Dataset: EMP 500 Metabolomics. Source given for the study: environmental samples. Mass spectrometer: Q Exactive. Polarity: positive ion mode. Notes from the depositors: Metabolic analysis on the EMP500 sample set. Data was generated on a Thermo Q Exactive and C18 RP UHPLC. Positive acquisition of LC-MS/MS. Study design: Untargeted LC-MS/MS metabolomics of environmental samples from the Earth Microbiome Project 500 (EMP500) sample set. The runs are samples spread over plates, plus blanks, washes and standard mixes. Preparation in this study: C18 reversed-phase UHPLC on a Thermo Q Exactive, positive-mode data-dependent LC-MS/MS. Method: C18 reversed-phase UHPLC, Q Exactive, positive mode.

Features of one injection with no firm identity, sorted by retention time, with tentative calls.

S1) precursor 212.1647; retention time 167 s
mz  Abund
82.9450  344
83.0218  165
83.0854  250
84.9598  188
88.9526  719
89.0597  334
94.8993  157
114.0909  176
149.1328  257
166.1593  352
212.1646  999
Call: Likely formula C12H21NO2 ([M+H]+, ion C12H22NO2+).

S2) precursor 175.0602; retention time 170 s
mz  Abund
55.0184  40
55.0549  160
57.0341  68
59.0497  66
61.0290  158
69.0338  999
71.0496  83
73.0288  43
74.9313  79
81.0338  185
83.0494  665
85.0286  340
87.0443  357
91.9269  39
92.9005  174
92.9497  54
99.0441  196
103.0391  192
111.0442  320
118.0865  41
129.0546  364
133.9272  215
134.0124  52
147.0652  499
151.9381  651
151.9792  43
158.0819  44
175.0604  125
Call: Likely formula C7H10O5 ([M+H]+, ion C7H11O5+).
Possible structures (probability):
0.41 O=COC1COC2C(O)COC12 as [M+H]+
0.06 [2-(3,4-dihydroxyoxolan-2-yl)-2-hydroxyethyl] formate, O=COCC(O)C1OCC(O)C1O as [M+H-H2O]+
0.06 3,5,10,11-tetraoxatricyclo[6.2.1.02,6]undecan-7-ol, OC1C2COC(O2)C2OCOC12 as [M+H]+
0.47 not listed

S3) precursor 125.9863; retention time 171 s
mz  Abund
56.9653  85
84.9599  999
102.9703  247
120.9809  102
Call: Likely calcium adduct ion: CaC3H4NO2+.

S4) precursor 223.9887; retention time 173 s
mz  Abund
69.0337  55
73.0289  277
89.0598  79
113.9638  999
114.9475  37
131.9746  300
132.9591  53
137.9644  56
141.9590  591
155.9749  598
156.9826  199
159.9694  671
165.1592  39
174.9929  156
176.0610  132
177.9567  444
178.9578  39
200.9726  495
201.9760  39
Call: Reads as inorganic or metal-containing ion.

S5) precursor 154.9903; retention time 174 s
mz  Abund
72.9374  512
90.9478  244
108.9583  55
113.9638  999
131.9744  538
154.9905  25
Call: Reads as inorganic or metal-containing ion.

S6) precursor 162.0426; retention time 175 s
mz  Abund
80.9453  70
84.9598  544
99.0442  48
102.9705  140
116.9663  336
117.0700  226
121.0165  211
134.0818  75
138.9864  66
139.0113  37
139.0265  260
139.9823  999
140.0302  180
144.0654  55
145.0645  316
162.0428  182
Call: Not annotated.

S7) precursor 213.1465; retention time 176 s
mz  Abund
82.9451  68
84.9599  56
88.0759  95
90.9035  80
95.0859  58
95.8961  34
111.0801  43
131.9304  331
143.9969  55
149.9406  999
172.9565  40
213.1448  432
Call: Reads as inorganic or metal-containing ion. A better scan would help confirm this.

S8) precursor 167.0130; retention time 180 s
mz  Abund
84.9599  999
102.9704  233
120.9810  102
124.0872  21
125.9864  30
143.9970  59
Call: Reads as inorganic or metal-containing ion.

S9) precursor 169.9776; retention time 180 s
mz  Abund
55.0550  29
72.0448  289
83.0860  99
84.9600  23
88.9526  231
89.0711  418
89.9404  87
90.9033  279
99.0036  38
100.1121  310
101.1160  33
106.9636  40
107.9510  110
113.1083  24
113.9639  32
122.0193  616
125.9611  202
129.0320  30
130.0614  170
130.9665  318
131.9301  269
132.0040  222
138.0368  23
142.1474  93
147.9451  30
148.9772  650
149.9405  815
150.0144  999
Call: Reads as inorganic or metal-containing ion.

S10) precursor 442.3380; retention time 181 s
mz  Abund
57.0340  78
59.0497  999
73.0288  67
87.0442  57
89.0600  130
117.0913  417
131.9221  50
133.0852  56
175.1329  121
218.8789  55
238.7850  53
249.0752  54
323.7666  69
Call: Tentatively PPG (7), CC(O)COC(C)COC(C)COC(C)COC(C)COC(C)COC(C)CO (C21H44O8, [M+NH4]+).
Possible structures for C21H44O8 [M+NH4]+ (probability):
0.64 PPG (7), CC(O)COC(C)COC(C)COC(C)COC(C)COC(C)COC(C)CO
0.06 CC(O)COCC(C)OCC(C)OCC(C)OCC(C)OCC(C)OCC(C)O
0.30 not listed

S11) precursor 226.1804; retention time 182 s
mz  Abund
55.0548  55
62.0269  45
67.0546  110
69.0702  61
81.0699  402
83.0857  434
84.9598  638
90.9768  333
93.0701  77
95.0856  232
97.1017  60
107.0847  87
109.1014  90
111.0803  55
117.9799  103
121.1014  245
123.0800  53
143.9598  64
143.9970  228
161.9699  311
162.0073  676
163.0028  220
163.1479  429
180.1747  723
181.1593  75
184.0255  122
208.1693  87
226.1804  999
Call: Main product ions: 180.1747 C12H22N+, 163.1479 C12H19+, 83.0857 C6H11+, 81.0699 C6H9+. Ion formula probably C13H24NO2+.

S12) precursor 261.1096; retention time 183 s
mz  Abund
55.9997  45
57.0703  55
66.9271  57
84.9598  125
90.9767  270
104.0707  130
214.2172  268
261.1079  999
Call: By mass alone: 104.0707 C4H10NO2+, 57.0703 C4H9+.

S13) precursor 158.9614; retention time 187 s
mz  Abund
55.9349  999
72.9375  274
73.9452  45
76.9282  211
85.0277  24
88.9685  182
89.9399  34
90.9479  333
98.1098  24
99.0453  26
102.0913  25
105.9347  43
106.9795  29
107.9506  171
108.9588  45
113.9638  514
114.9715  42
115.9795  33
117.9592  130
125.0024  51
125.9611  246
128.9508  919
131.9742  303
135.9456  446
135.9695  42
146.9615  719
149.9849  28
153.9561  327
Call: Reads as inorganic or metal-containing ion.

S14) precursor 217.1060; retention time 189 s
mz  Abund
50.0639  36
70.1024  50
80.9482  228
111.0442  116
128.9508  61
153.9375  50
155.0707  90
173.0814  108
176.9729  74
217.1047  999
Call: Ion formula probably C9H14N4NaO+. This spectrum alone may not be enough to confirm it.

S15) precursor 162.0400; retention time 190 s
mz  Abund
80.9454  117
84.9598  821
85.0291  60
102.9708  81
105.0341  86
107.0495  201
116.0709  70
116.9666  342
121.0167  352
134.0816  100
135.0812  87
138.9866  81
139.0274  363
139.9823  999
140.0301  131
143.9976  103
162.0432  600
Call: By mass alone: 85.0291 C4H5O2+.

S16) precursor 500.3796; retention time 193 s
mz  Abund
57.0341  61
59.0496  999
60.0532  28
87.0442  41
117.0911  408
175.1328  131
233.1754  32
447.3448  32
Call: Peaks explained: 175.1328 C9H19O3+, 117.0911 C6H13O2+, 59.0496 C3H7O+, 57.0341 C3H5O+. [M+NH4]+ of C24H50O9, probably PPG (8), CC(O)COC(C)COC(C)COC(C)COC(C)COC(C)COC(C)COC(C)CO. Class: Organooxygen compounds.
Possible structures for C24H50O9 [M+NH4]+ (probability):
0.72 PPG (8), CC(O)COC(C)COC(C)COC(C)COC(C)COC(C)COC(C)COC(C)CO
0.06 CC(O)COC(C)COC(C)COC(C)COCC(C)OCC(C)OCC(C)OCC(C)O
0.22 not listed

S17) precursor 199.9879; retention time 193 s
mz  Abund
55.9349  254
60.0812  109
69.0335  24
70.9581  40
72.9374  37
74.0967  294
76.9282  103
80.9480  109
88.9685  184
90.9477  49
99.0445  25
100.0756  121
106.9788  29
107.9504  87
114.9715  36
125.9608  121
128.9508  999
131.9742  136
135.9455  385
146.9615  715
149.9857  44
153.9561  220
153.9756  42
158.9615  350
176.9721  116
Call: Reads as inorganic or metal-containing ion.

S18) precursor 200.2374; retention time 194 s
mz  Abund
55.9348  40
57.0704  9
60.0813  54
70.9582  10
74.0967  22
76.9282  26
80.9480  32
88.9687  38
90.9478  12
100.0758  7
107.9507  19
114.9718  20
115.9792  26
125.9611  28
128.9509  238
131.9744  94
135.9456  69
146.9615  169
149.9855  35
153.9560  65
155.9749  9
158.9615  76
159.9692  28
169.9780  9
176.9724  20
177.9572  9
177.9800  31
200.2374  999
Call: Ion formula probably C13H30N+.

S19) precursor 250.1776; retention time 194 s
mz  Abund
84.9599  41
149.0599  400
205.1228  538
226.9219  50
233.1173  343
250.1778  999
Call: Ion formula C13H25NNaO2+; adduct and structure open. This ion alone may not settle the call. Much of the strong signal is not assigned to this ion.
